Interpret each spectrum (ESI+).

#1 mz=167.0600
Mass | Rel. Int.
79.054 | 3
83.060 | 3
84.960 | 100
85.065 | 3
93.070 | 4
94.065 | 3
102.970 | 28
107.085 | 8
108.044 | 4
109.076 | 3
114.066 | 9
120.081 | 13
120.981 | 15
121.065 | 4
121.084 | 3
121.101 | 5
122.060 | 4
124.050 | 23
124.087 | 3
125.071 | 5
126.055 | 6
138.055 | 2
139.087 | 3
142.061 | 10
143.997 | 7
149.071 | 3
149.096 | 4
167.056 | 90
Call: No annotation. Retention 2.6 min.

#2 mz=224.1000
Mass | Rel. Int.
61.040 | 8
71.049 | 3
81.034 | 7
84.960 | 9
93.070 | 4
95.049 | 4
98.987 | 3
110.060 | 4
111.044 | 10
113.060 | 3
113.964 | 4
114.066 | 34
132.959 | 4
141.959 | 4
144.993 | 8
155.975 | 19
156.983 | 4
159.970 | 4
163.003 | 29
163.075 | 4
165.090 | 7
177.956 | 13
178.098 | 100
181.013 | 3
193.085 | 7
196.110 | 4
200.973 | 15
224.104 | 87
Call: By mass alone: 114.066 C4H8N3O+, 111.044 C6H7O2+, 81.034 C5H5O+. Retention 2.6 min.

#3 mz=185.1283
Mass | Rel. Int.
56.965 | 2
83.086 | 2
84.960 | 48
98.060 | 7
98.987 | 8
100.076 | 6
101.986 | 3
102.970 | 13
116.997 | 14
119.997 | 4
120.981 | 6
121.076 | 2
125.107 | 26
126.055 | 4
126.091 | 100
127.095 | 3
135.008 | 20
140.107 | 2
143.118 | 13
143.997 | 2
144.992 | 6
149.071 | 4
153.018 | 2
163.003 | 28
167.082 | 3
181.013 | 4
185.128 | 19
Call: C9H17N2O2+; most likely C9H16N2O2 as [M+H]+. No structure assigned. Retention 2.6 min.
Structure candidates for C9H16N2O2 [M+H]+, most likely first: 46% N-[3-(2-oxopyrrolidin-1-yl)propyl]acetamide, CC(=O)NCCCN1CCCC1=O; 54% something else
Peak formulas, by exact mass: 185.128 C9H17N2O2+ precursor; 143.118 C7H15N2O+ (C2H2O lost); 126.091 C7H12NO+ (C2H5NO lost); 126.055 C6H8NO2+ (C3H9N lost); 125.107 C7H13N2+ (C2H4O2 lost); 100.076 C5H10NO+ (C4H7NO lost); 98.060 C5H8NO+ (C4H9NO lost)

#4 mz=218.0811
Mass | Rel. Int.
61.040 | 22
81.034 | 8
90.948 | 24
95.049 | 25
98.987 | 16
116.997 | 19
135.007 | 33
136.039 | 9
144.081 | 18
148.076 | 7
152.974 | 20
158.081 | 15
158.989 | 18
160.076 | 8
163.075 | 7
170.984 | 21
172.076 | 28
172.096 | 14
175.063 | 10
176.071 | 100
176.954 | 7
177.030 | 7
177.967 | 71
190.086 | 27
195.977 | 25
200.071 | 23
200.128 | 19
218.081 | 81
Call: Ion formula probably C12H12NO3+. Retention 2.6 min.

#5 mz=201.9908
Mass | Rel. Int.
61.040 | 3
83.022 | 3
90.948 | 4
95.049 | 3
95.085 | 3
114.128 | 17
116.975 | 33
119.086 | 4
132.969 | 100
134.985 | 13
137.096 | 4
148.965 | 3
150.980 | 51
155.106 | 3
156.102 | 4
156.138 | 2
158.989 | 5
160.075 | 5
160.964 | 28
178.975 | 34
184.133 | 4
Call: Reads as inorganic or metal-containing ion. Retention 2.6 min.

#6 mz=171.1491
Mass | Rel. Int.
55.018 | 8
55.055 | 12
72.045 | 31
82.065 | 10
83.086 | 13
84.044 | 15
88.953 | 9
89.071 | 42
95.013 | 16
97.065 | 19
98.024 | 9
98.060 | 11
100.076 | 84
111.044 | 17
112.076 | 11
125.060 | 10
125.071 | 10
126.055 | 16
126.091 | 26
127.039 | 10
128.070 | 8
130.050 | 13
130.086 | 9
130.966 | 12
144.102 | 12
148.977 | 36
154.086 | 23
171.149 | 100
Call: C9H19N2O+; most likely C9H18N2O as [M+H]+. No structure assigned. Retention 2.6 min.
Peak formulas, by exact mass: 171.149 C9H19N2O+ precursor; 126.091 C7H12NO+ (C2H7N lost); 112.076 C6H10NO+ (C3H9N lost); 100.076 C5H10NO+ (C4H9N lost); 98.060 C5H8NO+ (C4H11N lost); 97.065 C6H9O+ (C3H10N2 lost); 89.071 C3H9N2O+ (C6H10 lost); 84.044 C4H6NO+ (C5H13N lost); 83.086 C6H11+ (C3H8N2O lost); 82.065 C5H8N+ (C4H11NO lost); 72.045 C3H6NO+ (C6H13N lost); 55.055 C4H7+; 55.018 C3H3O+

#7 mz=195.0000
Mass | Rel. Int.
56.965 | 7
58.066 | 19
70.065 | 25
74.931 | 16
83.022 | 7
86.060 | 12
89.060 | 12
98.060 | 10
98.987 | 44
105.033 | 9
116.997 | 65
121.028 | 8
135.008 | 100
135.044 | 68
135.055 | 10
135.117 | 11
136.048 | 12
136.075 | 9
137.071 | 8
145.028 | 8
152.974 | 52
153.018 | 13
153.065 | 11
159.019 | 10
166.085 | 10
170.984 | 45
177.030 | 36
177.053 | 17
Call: Reads as calcium adduct ion (CaC4H11O4S+). Retention 2.6 min.

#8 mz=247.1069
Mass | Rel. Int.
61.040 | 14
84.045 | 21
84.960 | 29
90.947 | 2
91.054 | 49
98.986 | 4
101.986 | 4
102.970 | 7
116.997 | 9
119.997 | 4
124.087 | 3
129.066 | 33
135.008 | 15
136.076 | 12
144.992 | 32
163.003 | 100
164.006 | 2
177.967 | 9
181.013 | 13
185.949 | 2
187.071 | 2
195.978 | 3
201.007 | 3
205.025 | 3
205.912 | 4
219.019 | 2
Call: The ion is C13H15N2O3+. Retention 2.6 min.

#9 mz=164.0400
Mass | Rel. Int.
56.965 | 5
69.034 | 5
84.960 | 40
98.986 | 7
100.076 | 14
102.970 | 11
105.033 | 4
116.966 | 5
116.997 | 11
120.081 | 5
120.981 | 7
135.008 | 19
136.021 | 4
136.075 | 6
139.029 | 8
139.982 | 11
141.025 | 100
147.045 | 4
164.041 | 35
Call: Not annotated. Retention 2.6 min.

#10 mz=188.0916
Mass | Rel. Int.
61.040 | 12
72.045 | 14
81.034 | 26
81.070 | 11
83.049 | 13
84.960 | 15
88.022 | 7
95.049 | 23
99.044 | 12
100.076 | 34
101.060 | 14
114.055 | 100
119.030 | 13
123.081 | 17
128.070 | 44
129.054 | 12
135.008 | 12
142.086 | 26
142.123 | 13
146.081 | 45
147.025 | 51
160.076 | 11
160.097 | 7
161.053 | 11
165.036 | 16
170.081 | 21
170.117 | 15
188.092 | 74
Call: C8H14NO4+; most likely C8H13NO4 as [M+H]+. No structure assigned. Retention 2.7 min.
Peak formulas, by exact mass: 188.092 C8H14NO4+ precursor; 170.081 C8H12NO3+ (H2O lost); 160.097 C7H14NO3+ (CO lost); 146.081 C6H12NO3+ (C2H2O lost); 142.086 C7H12NO2+ (CH2O2 lost); 129.054 C6H9O3+ (C2H5NO lost); 128.070 C6H10NO2+ (C2H4O2 lost); 114.055 C5H8NO2+ (C3H6O2 lost); 101.060 C5H9O2+ (C3H5NO2 lost); 100.076 C5H10NO+ (C3H4O3 lost); 99.044 C5H7O2+ (C3H7NO2 lost); 95.049 C6H7O+ (C2H7NO3 lost); 83.049 C5H7O+; 81.070 C6H9+; 81.034 C5H5O+; 72.045 C3H6NO+

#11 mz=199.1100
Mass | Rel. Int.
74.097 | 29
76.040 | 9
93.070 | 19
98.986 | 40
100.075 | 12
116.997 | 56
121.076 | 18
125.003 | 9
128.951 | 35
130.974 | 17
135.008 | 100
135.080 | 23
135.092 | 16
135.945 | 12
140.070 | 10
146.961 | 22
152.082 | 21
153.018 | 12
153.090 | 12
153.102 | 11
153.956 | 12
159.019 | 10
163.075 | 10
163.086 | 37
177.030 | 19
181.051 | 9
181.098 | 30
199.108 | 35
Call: By mass alone: 135.080 C9H11O+, 93.070 C7H9+, 74.097 C4H12N+. Retention 2.7 min.

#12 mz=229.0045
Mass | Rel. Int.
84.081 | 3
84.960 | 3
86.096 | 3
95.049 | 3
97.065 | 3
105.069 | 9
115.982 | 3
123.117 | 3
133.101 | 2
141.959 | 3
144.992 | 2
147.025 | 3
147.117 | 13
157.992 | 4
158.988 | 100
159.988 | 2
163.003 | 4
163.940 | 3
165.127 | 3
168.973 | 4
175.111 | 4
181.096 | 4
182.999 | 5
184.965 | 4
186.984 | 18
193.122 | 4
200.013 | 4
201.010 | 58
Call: Precursor loses CO to 201.010. Retention 2.7 min.

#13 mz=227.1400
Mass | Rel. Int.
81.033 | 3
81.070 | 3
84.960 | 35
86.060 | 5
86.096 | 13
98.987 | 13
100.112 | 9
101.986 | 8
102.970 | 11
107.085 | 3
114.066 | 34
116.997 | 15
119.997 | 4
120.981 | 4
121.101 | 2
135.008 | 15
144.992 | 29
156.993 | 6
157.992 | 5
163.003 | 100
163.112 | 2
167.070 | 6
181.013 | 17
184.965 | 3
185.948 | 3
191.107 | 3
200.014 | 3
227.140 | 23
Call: By mass alone: 100.112 C6H14N+, 86.096 C5H12N+, 86.060 C4H8NO+. Retention 2.7 min.

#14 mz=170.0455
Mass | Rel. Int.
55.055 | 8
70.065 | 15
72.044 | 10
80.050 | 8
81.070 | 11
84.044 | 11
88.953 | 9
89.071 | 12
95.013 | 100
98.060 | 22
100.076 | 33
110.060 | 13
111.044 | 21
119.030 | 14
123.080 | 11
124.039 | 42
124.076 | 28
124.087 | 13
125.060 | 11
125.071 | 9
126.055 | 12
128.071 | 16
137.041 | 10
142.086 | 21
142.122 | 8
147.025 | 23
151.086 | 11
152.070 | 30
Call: Likely N-(2-furoyl)glycine, O=C(O)CNC(=O)c1ccco1 or a close isomer (C7H7NO4, [M+H]+). Retention 2.7 min.
Structure candidates for C7H7NO4 [M+H]+, most likely first: 25% N-(2-furoyl)glycine, O=C(O)CNC(=O)c1ccco1; 75% something else
Peak formulas, by exact mass: 126.055 C6H8NO2+ (CO2 lost); 124.039 C6H6NO2+ (CH2O2 lost); 111.044 C6H7O2+ (CHNO2 lost); 98.060 C5H8NO+ (C2O3 lost); 95.013 C5H3O2+ (C2H5NO2 lost); 84.044 C4H6NO+ (C3H2O3 lost); 80.050 C5H6N+ (C2H2O4 lost); 72.044 C3H6NO+ (C4H2O3 lost); 70.065 C4H8N+ (C3O4 lost); 55.055 C4H7+

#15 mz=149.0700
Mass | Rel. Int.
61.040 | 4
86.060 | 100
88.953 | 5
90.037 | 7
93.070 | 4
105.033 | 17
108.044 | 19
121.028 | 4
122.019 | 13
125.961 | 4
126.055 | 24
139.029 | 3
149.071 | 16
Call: C8H9N2O+; most likely C8H8N2O as [M+H]+. No structure assigned. Retention 2.7 min.

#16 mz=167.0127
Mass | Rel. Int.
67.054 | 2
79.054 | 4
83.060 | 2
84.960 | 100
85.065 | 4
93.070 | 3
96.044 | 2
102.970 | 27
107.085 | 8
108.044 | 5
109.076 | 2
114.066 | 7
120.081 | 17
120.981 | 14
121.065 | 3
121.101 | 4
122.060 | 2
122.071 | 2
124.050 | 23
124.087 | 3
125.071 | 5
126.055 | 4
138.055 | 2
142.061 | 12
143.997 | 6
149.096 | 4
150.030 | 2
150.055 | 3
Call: Reads as inorganic or metal-containing ion. A better scan would help confirm this. Retention 2.7 min.

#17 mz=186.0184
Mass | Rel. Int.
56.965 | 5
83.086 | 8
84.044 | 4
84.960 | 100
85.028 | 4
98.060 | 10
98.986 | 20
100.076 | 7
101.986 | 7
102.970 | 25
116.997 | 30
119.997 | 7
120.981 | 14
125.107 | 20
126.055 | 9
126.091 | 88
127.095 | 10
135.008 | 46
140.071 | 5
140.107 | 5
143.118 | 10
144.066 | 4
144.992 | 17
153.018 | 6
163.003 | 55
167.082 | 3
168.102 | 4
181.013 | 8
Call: No annotation. Retention 2.8 min.

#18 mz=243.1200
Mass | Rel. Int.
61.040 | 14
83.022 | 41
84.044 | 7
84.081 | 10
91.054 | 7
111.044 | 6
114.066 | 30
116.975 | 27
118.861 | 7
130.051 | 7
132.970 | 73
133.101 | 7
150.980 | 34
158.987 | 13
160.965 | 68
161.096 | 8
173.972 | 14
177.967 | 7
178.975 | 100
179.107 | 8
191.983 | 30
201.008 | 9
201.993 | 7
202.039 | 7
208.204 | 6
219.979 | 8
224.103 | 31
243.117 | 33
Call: Ion formula probably C10H20NaO5+. Another ion of the same compound would help confirm this. Some main peaks are unassigned, so the spectrum may be mixed. Retention 2.8 min.

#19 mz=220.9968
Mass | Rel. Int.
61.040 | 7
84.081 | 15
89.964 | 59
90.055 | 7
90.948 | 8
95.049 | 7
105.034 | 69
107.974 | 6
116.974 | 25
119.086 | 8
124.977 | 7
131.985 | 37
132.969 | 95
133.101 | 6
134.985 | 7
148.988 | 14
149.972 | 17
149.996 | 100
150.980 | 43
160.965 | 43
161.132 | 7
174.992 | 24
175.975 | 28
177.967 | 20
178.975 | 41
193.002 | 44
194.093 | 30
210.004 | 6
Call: Reads as inorganic or metal-containing ion. A better scan would help confirm this. Retention 2.8 min.

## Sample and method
Mass spectrometer: Q Exactive
Run details: method: C18 RP-UHPLC positive mode, Q Exactive; run type: blank
Data set: SEED Grants - - Urine
